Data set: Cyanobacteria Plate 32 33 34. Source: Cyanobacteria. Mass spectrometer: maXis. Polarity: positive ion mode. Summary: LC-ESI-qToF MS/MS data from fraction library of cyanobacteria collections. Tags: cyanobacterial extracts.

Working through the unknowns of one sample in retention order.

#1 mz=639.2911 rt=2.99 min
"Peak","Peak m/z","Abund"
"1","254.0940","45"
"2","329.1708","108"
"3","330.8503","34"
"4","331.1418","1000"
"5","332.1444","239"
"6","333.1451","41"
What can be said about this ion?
Ion C38H40N4NaO4+, likely [2M+Na]+ of C19H20N2O2; structure open. Likely class: Carboxylic acids and derivatives. Another ion of the same compound would help confirm this. (p = 0.80)

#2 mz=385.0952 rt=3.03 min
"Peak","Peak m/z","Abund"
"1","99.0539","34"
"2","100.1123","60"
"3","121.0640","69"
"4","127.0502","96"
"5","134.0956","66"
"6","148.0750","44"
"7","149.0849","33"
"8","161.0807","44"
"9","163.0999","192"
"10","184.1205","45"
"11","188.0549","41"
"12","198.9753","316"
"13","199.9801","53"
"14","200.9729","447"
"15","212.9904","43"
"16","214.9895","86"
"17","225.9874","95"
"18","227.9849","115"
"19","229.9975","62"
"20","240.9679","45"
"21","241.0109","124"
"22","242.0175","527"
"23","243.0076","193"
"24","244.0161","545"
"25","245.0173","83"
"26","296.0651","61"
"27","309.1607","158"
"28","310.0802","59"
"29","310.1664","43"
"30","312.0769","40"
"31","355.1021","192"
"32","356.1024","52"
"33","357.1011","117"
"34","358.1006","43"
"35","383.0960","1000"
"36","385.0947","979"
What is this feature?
Losses from the precursor: CO to 357.1011. By mass alone: 134.0956 C9H12N+, 100.1123 C6H14N+.

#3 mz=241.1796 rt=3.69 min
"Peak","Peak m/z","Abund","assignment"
"1","93.0719","50",""
"2","95.0860","70","C7H11+"
"3","96.0895","67",""
"4","107.0838","44",""
"5","113.0961","305","C7H13O+"
"6","114.1008","37",""
"7","121.0993","38",""
"8","127.0753","1000","C7H11O2+"
"9","128.0768","62",""
"10","137.0998","38",""
"11","139.1093","42",""
"12","162.9714","36",""
"13","163.1467","37",""
"14","177.1635","64","C13H21+ (loss of CH2O2 + H2O)"
"15","180.9834","35",""
"16","195.1736","733","C13H23O+ (loss of CH2O2)"
"17","196.1755","100",""
"18","205.1573","68","C14H21O+ (loss of 2 H2O)"
"19","223.1693","135","C14H23O2+ (loss of H2O)"
"20","224.1718","31",""
"21","239.1351","40",""
Best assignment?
Ion C14H25O3+, likely [M+H]+ of C14H24O3; structure open. (p = 0.76)

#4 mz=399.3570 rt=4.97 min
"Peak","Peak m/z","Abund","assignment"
"1","296.2942","1000","C19H38NO+"
"2","297.2988","361",""
"3","399.3559","160","C23H47N2O3+ precursor"
What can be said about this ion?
Likely pendecamaine, CCCCCCCCCCCCCCCC(=O)NCCC[N+](C)(C)CC(=O)[O-] or a close isomer (C23H46N2O3, [M+H]+). Likely class: Carboxylic acids and derivatives. (p = 0.80).
Possible structures for C23H46N2O3 [M+H]+ (probability): pendecamaine, CCCCCCCCCCCCCCCC(=O)NCCC[N+](C)(C)CC(=O)[O-] 0.80; not listed 0.20

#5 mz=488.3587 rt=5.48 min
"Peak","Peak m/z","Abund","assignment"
"1","118.0747","47",""
"2","119.0508","42",""
"3","119.0848","32",""
"4","121.0647","181","C8H9O+"
"5","133.0844","184",""
"6","135.0794","33",""
"7","147.0793","50","C10H11O+"
"8","150.0672","34",""
"9","165.0906","188","C10H13O2+"
"10","167.1060","44","C10H15O2+"
"11","177.1164","46",""
"12","209.1217","41",""
"13","233.1887","224","C16H25O+"
"14","234.1915","52",""
"15","271.1592","35",""
"16","277.2153","138",""
"17","278.2202","44",""
"18","321.2414","67",""
"19","322.2455","34",""
"20","359.2065","544","C18H31O7+"
"21","360.2099","112",""
"22","471.3332","1000","C26H47O7+ (loss of NH3)"
"23","472.3330","304",""
"24","473.3346","45",""
"25","488.3570","497","C26H50NO7+ precursor"
Which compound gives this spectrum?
Likely CC(C)(C)CC(C)(C)c1ccc(OCCOCCOCCOCCOCCOCCO)cc1 (C26H46O7, [M+NH4]+). Likely class: Benzene and substituted derivatives. (p = 0.75).
Possible structures for C26H46O7 [M+NH4]+ (probability): CC(C)(C)CC(C)(C)c1ccc(OCCOCCOCCOCCOCCOCCO)cc1 0.75; not listed 0.25

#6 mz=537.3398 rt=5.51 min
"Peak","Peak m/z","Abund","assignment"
"1","127.0394","34","C6H7O3+"
"2","188.0666","29",""
"3","271.1555","34","C14H23O5+"
"4","537.3396","1000","C28H50NaO8+ precursor"
Best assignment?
Tentatively CC(C)(C)CC(C)(C)c1ccc(OCCOCCOCCOCCOCCOCCOCCO)cc1 (C28H50O8, [M+Na]+). This scan alone may not settle the call. (p = 0.54).
Possible structures for C28H50O8 [M+Na]+ (probability): CC(C)(C)CC(C)(C)c1ccc(OCCOCCOCCOCCOCCOCCOCCO)cc1 0.54; not listed 0.46

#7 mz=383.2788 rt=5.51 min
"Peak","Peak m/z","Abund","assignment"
"1","121.0641","217","C8H9O+"
"2","133.0867","67",""
"3","165.0902","265","C10H13O2+"
"4","166.0910","85",""
"5","177.1116","66",""
"6","209.1192","109",""
"7","210.1180","134",""
"8","233.1922","58",""
"9","271.1541","1000","C14H23O5+"
"10","272.1583","62",""
"11","273.1628","54",""
"12","277.2151","100","C18H29O2+"
Best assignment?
Tentatively Triton X-45(n=4), CC(C)(C)CC(C)(C)c1ccc(OCCOCCOCCOCCO)cc1 (C22H38O5, [M+H]+). Likely class: Benzene and substituted derivatives. (p = 0.69).
Possible structures for C22H38O5 [M+H]+ (probability): Triton X-45(n=4), CC(C)(C)CC(C)(C)c1ccc(OCCOCCOCCOCCO)cc1 0.69; CCCCCC(C)(C)c1ccc(OCCOCCOCCOCCO)cc1 0.04; not listed 0.27

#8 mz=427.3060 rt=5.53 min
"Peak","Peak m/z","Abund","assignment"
"1","121.0647","116","C8H9O+"
"2","133.0855","108",""
"3","134.0884","38",""
"4","147.0796","46","C10H11O+"
"5","150.0643","32",""
"6","165.0917","107","C10H13O2+"
"7","166.0936","35",""
"8","177.1144","63",""
"9","209.1182","83","C12H17O3+"
"10","227.1298","54",""
"11","233.1896","71","C16H25O+"
"12","271.1508","34",""
"13","277.2168","103","C18H29O2+"
"14","315.1805","1000","C16H27O6+"
"15","316.1834","175",""
"16","427.3054","232","C24H43O6+ precursor"
Best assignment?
Likely CC(C)(C)CC(C)(C)c1ccc(OCCOCCOCCOCCOCCO)cc1 (C24H42O6, [M+H]+). Likely class: Benzene and substituted derivatives. (p = 0.73).
Possible structures for C24H42O6 [M+H]+ (probability): CC(C)(C)CC(C)(C)c1ccc(OCCOCCOCCOCCOCCO)cc1 0.73; not listed 0.27

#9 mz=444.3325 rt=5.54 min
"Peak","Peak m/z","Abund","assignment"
"1","121.0645","127","C8H9O+"
"2","133.0857","110",""
"3","147.0808","49","C10H11O+"
"4","165.0907","100","C10H13O2+"
"5","177.1125","56",""
"6","209.1169","57","C12H17O3+"
"7","233.1908","75","C16H25O+"
"8","277.2154","85",""
"9","315.1803","1000","C16H27O6+"
"10","316.1834","122",""
"11","317.1845","43",""
"12","427.3061","846","C24H43O6+ (loss of NH3)"
"13","428.3093","202",""
"14","429.3111","55",""
"15","444.3306","195","C24H46NO6+ precursor"
Which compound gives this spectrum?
Likely CC(C)(C)CC(C)(C)c1ccc(OCCOCCOCCOCCOCCO)cc1 (C24H42O6, [M+NH4]+). Likely class: Benzene and substituted derivatives. (p = 0.75).
Possible structures for C24H42O6 [M+NH4]+ (probability): CC(C)(C)CC(C)(C)c1ccc(OCCOCCOCCOCCOCCO)cc1 0.75; CCCCCC(C)(C)c1ccc(OCCOCCOCCOCCOCCO)cc1 0.05; not listed 0.20

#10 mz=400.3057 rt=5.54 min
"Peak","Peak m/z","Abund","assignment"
"1","121.0640","118","C8H9O+"
"2","165.0915","109","C10H13O2+"
"3","177.1117","31",""
"4","209.1171","53","C12H17O3+"
"5","271.1538","1000","C14H23O5+"
"6","272.1571","135",""
"7","383.2791","355","C22H39O5+ (loss of NH3)"
"8","384.2834","55",""
"9","400.3033","46","C22H42NO5+ precursor"
What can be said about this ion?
Tentatively Triton X-45(n=4), CC(C)(C)CC(C)(C)c1ccc(OCCOCCOCCOCCO)cc1 (C22H38O5, [M+NH4]+). Likely class: Benzene and substituted derivatives. (p = 0.68).
Possible structures for C22H38O5 [M+NH4]+ (probability): Triton X-45(n=4), CC(C)(C)CC(C)(C)c1ccc(OCCOCCOCCOCCO)cc1 0.68; CCCCCC(C)(C)c1ccc(OCCOCCOCCOCCO)cc1 0.03; not listed 0.29

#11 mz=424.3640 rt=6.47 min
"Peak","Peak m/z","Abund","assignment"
"1","133.0856","137",""
"2","151.0968","44","C6H15O4+"
"3","177.1114","54",""
"4","195.1200","56",""
"5","221.1371","35",""
"6","239.1498","1000","C10H23O6+"
"7","240.1493","191",""
"8","353.1932","35",""
"9","371.2059","62",""
"10","407.3384","88","C22H47O6+ (loss of NH3)"
"11","424.3586","61","C22H50NO6+ precursor"
Annotation?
Likely Laureth-5, CCCCCCCCCCCCOCCOCCOCCOCCOCCO or a close isomer (C22H46O6, [M+NH4]+). Likely class: Organooxygen compounds. (p = 0.74).
Possible structures for C22H46O6 [M+NH4]+ (probability): Laureth-5, CCCCCCCCCCCCOCCOCCOCCOCCOCCO 0.42; CCCCCCCCCCC(C)OCCOCCOCCOCCOCCO 0.19; not listed 0.39

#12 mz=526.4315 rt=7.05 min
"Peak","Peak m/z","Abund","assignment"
"1","133.0868","139",""
"2","177.1099","143",""
"3","221.1402","37",""
"4","283.1731","41","C12H27O7+"
"5","327.2016","1000","C14H31O8+"
"6","328.2048","187",""
"7","329.2076","38",""
"8","509.4071","81","C27H57O8+ (loss of NH3)"
"9","526.4302","311","C27H60NO8+ precursor"
What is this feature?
Ion C27H60NO8+, likely [M+NH4]+ of C27H56O8; structure open. (p = 0.78).
Possible structures for C27H56O8 [M+NH4]+ (probability): CCCCCCCCCCCC(C)OCCOCCOCCOCCOCCOCCOCCO (in silico) 0.07; CCCCC(CCCC)(CCCC)OCCOCCOCCOCCOCCOCCOCCO 0.03; CCCCCCC(CCCCCC)OCCOCCOCCOCCOCCOCCOCCO (in silico) 0.03; CCCCCCCCCCC(CC)OCCOCCOCCOCCOCCOCCOCCO (in silico) 0.03; not listed 0.84

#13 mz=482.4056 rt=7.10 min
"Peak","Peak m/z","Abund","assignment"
"1","133.0861","112",""
"2","177.1119","102",""
"3","283.1761","1000","C12H27O7+"
"4","284.1791","106",""
"5","465.3797","73","C25H53O7+ (loss of NH3)"
"6","482.4056","115","C25H56NO7+ precursor"
Best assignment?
Ion C25H56NO7+, likely [M+NH4]+ of C25H52O7; structure open. (p = 0.86).
Possible structures for C25H52O7 [M+NH4]+ (probability): CCCCCCCCCCCCCOCCOCCOCCOCCOCCOCCO 0.24; CCCCCCCCCCCC(C)OCCOCCOCCOCCOCCOCCO (in silico) 0.08; not listed 0.68

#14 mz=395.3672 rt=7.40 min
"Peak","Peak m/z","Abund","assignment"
"1","105.0719","68",""
"2","106.0735","46",""
"3","107.0833","64",""
"4","109.1016","74","C8H13+"
"5","117.0671","58",""
"6","119.0865","68","C9H11+"
"7","123.1191","48",""
"8","128.0581","45",""
"9","129.0710","52",""
"10","131.0847","74","C10H11+"
"11","132.0872","40",""
"12","133.1022","178","C10H13+"
"13","135.1151","45",""
"14","143.0849","69","C11H11+"
"15","145.1013","229","C11H13+"
"16","146.1027","72",""
"17","147.1147","70",""
"18","149.1328","54","C11H17+"
"19","157.1013","41","C12H13+"
"20","159.1161","254","C12H15+"
"21","161.1302","64",""
"22","173.1320","150","C13H17+"
"23","176.1578","48",""
"24","187.1472","71","C14H19+"
"25","195.1225","83",""
"26","196.1213","40",""
"27","199.1468","80","C15H19+"
"28","201.1616","42",""
"29","213.1650","43","C16H21+"
"30","227.1742","50",""
"31","241.1900","41",""
"32","255.2090","68","C19H27+"
"33","275.2725","94","C20H35+"
"34","276.2818","59",""
"35","377.3210","69",""
"36","395.3664","1000","C29H47+ precursor"
What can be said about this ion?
Ion formula probably C29H47+. Likely class: Steroids and steroid derivatives. (p = 0.88).
Possible structures (probability): Ikshusterol, CCC(CCC(C)C1CCC2C3C(O)C=C4CC(O)CCC4(C)C3CCC12C)C(C)C as [M+H-2H2O]+ 0.19; Stigmast-4-ene-3,6-diol, CCC(CCC(C)C1CCC2C3CC(O)C4=CC(O)CCC4(C)C3CCC12C)C(C)C as [M+H-2H2O]+ 0.04; CCC(CCC(C)C1CCC2C3C=CC4=CC=CCC4(C)C3CCC12C)C(C)C as [M+H]+ 0.04; not listed 0.73

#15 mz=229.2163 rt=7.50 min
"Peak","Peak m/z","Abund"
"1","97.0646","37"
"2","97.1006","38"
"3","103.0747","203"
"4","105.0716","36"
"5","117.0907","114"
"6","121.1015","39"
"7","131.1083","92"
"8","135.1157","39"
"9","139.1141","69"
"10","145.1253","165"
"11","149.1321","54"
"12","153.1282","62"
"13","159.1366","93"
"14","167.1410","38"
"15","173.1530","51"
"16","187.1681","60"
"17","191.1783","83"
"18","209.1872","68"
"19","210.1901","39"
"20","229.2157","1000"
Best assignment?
Composition C14H29O2+; not identified further. This scan alone may not settle the call.

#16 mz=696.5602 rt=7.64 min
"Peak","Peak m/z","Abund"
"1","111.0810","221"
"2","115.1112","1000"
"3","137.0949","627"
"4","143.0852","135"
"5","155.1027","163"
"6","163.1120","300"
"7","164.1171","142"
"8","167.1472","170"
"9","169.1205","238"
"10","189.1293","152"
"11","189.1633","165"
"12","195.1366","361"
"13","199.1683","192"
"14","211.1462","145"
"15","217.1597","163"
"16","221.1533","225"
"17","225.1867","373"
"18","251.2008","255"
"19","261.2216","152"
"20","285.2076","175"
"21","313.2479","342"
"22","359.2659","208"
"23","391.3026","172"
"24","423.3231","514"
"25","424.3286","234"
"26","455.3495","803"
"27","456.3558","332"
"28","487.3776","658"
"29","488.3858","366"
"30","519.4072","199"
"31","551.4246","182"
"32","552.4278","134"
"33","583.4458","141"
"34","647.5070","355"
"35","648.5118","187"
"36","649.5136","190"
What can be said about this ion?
By mass alone: 143.0852 C11H11+, 111.0810 C7H11O+.
